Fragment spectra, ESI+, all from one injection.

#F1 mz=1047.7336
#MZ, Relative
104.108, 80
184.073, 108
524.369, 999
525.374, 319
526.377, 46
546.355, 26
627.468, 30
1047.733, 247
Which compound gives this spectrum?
The ion is C52H109N2O14P2+. Some main peaks are unassigned, so the spectrum may be mixed. RT = 7.3 min

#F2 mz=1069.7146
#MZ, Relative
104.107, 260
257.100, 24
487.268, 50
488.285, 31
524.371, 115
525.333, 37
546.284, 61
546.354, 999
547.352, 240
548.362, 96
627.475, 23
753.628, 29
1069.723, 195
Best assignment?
The ion is C52H108N2NaO14P2+. Some main peaks are unassigned, so the spectrum may be mixed. RT = 7.3 min

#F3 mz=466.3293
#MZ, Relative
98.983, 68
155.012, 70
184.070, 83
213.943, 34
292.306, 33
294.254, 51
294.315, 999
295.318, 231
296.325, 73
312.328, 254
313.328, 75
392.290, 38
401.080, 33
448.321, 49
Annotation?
Likely the lipid LPE O-18:1 (C23H48NO6P, [M+H]+). A better scan would help confirm this. Estimated probability 0.71. RT = 7.4 min.
Fragment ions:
98.983 H4O4P+
294.315 C20H40N+

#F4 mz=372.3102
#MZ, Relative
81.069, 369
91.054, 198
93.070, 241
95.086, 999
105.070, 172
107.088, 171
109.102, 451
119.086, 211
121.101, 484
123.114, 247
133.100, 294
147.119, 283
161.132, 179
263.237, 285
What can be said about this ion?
Likely the lipid MG 18:2 (C21H38O4, [M+NH4]+). Estimated probability 0.89. RT = 7.8 min.
Fragment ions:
81.069 C6H9+
91.054 C7H7+
93.070 C7H9+
95.086 C7H11+
105.070 C8H9+
109.102 C8H13+
119.086 C9H11+
121.101 C9H13+
133.100 C10H13+
161.132 C12H17+
263.237 C18H31O+

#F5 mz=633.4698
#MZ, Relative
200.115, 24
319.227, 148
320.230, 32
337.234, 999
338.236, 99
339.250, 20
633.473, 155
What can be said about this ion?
Likely formula C36H66O7 ([M+Na]+, ion C36H66NaO7+). Estimated probability 0.71. RT = 8.0 min.
Candidates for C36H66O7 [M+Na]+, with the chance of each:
CCCCCC=CCC(O)C(O)CCCCCCCC(=O)OC(CCCCCCCC(=O)O)C(O)CC=CCCCCC (in silico), p=0.06
CCCCCC=CCC(O)C(O)CCCCCCCC(=O)OC(CC=CCCCCC)C(O)CCCCCCCC(=O)O (in silico), p=0.03
CCCCCCC(O)CC=CCCCCCCC(O)C(=O)OC(CCCCCCC=CCC(O)CCCCCC)C(=O)O (in silico), p=0.03
other, p=0.88
Fragment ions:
319.227 C20H31O3+
337.234 C18H34NaO4+
633.473 C36H66NaO7+ (precursor)

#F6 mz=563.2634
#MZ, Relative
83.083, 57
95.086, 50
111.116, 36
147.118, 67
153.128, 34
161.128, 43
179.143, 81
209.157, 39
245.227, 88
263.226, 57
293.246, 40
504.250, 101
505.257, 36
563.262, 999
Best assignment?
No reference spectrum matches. No formula scored well. Low-mass fragments fit 111.116 C8H15+, 95.086 C7H11+. RT = 8.2 min

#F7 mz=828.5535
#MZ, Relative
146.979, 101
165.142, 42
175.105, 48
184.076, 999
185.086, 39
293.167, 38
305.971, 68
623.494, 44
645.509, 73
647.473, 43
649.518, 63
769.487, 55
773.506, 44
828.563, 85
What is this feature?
Likely formula C48H78NO8P ([M+H]+, ion C48H79NO8P+). Likely class: Glycerophospholipids. Estimated probability 0.84. RT = 8.5 min.
Fragment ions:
184.076 C12H10NO+
649.518 C43H69O4+

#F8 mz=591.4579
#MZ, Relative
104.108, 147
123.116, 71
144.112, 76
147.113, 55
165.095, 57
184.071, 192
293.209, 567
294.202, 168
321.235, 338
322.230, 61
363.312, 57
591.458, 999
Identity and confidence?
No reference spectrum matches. No formula scored well. Low-mass fragments fit 147.113 C6H15N2O2+, 144.112 C6H14N3O+, 123.116 C9H15+. RT = 8.5 min

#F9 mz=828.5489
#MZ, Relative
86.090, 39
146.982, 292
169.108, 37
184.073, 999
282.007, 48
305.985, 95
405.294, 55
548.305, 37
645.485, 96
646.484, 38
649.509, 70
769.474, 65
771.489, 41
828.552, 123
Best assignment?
Best ion formula, uncertain: C46H80NNaO8P+. Likely class: Glycerophospholipids. A better scan would help confirm this. Estimated probability 0.87. RT = 8.5 min.
Fragment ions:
146.982 C2H5NaO4P+
769.474 C43H71NaO8P+
771.489 C43H73NaO8P+
828.552 C46H80NNaO8P+ (precursor)

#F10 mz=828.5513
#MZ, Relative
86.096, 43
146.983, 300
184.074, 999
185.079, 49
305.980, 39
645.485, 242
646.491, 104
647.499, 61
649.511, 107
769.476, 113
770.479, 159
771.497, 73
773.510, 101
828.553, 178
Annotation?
Best ion formula, uncertain: C46H80NNaO8P+. Estimated probability 0.89. RT = 8.6 min.
Fragment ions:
86.096 C5H12N+
769.476 C43H71NaO8P+
828.553 C46H80NNaO8P+ (precursor)

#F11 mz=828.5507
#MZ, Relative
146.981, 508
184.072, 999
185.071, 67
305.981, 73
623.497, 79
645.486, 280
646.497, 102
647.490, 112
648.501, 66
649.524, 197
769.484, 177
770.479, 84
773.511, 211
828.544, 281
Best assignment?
Best ion formula, uncertain: C46H80NNaO8P+. Likely class: Glycerophospholipids. Estimated probability 0.89. RT = 8.7 min.
Fragment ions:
146.981 C2H5NaO4P+
828.544 C46H80NNaO8P+ (precursor)

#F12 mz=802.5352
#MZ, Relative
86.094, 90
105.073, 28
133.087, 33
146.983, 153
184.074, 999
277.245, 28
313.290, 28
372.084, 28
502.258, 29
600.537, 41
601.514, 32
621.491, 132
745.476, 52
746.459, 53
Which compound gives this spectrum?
Best ion formula, uncertain: C46H77NO8P+. Estimated probability 0.61. RT = 9.0 min.
Fragment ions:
146.983 C4H4O4P+
184.074 C5H15NO4P+
621.491 C44H63NO+•
745.476 C43H70O8P+

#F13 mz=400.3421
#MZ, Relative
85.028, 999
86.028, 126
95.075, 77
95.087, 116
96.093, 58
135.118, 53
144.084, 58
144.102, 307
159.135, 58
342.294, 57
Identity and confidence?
The ion is C23H46NO4+. Likely class: Fatty Acyls. A better scan would help confirm this. Estimated probability 0.97. RT = 9.3 min.
Fragment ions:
85.028 C4H5O2+
144.102 C7H14NO2+

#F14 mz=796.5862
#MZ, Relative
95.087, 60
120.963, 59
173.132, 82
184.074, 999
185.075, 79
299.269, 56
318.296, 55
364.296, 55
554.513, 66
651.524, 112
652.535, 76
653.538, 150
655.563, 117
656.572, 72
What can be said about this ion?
Best ion formula, uncertain: C45H83NO8P+. Likely class: Glycerophospholipids. Estimated probability 0.76. RT = 9.8 min.
Fragment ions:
173.132 C13H17+
184.074 C5H15NO4P+
364.296 C19H43NO3P+
554.513 C34H68NO4+
653.538 C42H71NO4+•
655.563 C43H75O4+
656.572 C39H79NO4P+

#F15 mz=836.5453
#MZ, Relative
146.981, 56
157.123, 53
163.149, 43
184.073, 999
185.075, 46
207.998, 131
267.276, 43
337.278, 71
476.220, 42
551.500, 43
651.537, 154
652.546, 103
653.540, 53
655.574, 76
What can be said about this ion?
Best ion formula, uncertain: C46H79NO10P+. Likely class: Glycerophospholipids. Estimated probability 0.55. RT = 9.8 min.
Fragment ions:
163.149 C12H19+
184.073 C5H15NO4P+
476.220 C25H35NO6P+
551.500 C35H67O4+

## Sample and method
Organism or sample type: Mus musculus
Acquired on: maXis
Treatment: vehicle gavage
Extract: methanol-water (7:3)
Health: healthy
Background: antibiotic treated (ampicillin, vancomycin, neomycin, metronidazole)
Material: colon
Method: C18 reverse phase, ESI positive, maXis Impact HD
Study: Antibiotic Mice All Tissue
Tags: Antibiotics, Bile Acids, Mice tissue
